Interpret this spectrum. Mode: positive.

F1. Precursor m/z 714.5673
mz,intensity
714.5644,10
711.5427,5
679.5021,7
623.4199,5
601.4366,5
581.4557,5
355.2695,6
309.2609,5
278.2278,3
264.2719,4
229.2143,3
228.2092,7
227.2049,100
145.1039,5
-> Best ion formula, uncertain: C42H77NNaO6+. This ion alone may not settle the call. Eluted at 573 s.

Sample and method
Organism or sample type: Homo sapiens
MS platform: maXis
Preparation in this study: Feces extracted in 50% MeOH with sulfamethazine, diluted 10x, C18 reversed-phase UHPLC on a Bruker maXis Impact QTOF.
Extract: 50% methanol
Method: C18 RP-UHPLC, Bruker maXis Impact
Treatment: with buffer
Clinical group: HIV infection with opioid and methamphetamine addiction
Material: feces
Project: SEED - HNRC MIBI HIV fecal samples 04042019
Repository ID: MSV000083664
